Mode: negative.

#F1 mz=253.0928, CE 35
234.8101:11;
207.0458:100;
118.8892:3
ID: Ion formula probably C9H17O8-. Much of the strong signal is not assigned to this ion. RT = 412 s

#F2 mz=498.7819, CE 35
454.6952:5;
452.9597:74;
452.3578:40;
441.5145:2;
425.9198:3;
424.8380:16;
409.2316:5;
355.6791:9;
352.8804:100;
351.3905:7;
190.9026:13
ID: Reads as inorganic or metal-containing ion. (p = 0.65). RT = 491 s

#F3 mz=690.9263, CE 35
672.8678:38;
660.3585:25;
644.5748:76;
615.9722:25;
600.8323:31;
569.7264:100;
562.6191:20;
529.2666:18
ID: Reads as inorganic or metal-containing ion. (p = 0.65). RT = 536 s

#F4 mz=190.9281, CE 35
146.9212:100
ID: Reads as inorganic or metal-containing ion. (p = 0.65). RT = 551 s

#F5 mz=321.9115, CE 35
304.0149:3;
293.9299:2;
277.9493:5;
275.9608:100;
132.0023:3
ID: Reads as inorganic or metal-containing ion. (p = 0.65). RT = 552 s

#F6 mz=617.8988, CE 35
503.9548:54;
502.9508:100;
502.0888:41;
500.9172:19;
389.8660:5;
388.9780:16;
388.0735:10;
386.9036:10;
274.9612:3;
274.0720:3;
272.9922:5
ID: Reads as inorganic or metal-containing ion. (p = 0.65). RT = 583 s

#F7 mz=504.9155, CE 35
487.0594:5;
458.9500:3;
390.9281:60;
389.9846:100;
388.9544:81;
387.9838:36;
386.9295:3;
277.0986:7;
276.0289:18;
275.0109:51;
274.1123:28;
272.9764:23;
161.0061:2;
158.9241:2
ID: Reads as inorganic or metal-containing ion. (p = 0.65). RT = 585 s

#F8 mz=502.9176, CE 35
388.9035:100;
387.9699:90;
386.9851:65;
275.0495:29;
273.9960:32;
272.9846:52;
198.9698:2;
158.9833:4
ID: Reads as inorganic or metal-containing ion. (p = 0.65). RT = 598 s

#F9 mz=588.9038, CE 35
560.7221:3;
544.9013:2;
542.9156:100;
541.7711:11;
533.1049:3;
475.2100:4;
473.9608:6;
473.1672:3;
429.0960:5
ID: Reads as inorganic or metal-containing ion. (p = 0.65). RT = 602 s

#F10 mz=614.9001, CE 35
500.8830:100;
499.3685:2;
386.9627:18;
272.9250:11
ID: Reads as inorganic or metal-containing ion. (p = 0.65). RT = 610 s

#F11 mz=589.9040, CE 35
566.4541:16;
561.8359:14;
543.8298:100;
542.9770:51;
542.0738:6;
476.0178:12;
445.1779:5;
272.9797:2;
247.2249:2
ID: Reads as inorganic or metal-containing ion. (p = 0.65). RT = 612 s

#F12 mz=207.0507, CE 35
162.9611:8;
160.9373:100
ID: Ion formula probably C7H11O7-. A better scan would help confirm this. Much of the strong signal is not assigned to this ion. RT = 622 s

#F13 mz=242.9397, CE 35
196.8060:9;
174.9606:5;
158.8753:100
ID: Reads as inorganic or metal-containing ion. (p = 0.65). RT = 633 s

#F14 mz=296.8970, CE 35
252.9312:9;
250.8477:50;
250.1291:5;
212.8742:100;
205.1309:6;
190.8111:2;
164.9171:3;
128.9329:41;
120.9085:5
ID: Reads as inorganic or metal-containing ion. (p = 0.65). RT = 633 s

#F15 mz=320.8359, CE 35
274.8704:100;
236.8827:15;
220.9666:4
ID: Reads as inorganic or metal-containing ion. (p = 0.65). RT = 637 s

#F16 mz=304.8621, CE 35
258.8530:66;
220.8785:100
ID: Ion formula probably C4H4BrO7P2-. A better scan would help confirm this. RT = 640 s

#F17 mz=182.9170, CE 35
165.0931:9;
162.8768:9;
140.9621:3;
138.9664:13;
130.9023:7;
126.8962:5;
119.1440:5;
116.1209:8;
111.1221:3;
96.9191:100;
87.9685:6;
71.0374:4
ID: Reads as inorganic or metal-containing ion. (p = 0.65). RT = 640 s

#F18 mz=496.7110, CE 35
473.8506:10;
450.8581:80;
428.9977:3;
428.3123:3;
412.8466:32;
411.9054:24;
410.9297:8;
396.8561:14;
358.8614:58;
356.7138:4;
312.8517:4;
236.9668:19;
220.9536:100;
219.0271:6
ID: Reads as inorganic or metal-containing ion. (p = 0.65). RT = 641 s

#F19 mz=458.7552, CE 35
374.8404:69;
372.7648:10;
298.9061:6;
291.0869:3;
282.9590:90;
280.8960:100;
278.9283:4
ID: Reads as inorganic or metal-containing ion. (p = 0.65). RT = 643 s

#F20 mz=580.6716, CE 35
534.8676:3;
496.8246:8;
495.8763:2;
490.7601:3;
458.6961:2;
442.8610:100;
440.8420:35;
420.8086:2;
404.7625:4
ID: Reads as inorganic or metal-containing ion. (p = 0.80). RT = 644 s

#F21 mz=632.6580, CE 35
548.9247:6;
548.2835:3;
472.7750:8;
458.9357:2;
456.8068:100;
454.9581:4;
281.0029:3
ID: Reads as inorganic or metal-containing ion. (p = 0.65). RT = 645 s

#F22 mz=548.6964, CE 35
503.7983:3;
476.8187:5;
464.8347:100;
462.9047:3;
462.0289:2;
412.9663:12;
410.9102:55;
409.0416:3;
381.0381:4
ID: Reads as inorganic or metal-containing ion. (p = 0.65). RT = 646 s

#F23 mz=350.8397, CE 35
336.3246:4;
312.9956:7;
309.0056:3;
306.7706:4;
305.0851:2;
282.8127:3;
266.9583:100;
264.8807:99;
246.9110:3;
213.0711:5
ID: Reads as inorganic or metal-containing ion. (p = 0.65). RT = 647 s

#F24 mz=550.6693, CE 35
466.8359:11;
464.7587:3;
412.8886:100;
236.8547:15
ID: Reads as inorganic or metal-containing ion. (p = 0.65). RT = 652 s

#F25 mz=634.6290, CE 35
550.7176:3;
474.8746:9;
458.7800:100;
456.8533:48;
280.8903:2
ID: Reads as inorganic or metal-containing ion. (p = 0.65). RT = 655 s

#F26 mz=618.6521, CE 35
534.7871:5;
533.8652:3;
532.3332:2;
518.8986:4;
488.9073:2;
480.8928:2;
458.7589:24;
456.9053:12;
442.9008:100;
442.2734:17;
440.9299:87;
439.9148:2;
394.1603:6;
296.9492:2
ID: Reads as inorganic or metal-containing ion. (p = 0.65) The spectrum may be mixed. RT = 656 s

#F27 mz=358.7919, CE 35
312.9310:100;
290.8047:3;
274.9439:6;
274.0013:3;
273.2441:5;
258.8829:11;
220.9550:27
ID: Reads as inorganic or metal-containing ion. (p = 0.65). RT = 656 s

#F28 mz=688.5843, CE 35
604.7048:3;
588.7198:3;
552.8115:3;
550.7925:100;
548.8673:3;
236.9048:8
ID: Reads as inorganic or metal-containing ion. (p = 0.65). RT = 657 s

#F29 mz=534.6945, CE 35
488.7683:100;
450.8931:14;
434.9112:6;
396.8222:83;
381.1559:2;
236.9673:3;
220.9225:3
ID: Reads as inorganic or metal-containing ion. (p = 0.65). RT = 658 s

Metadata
Listed for the study as a whole: Petroselinum crispum, blank sample
Acquired on: LTQ-FT (Thermo Fisher Scientific)
Run details: cultivar: Paramount; organism: Petroselinum crispum; tissue: root
Title: LC-MS analysis of parsley
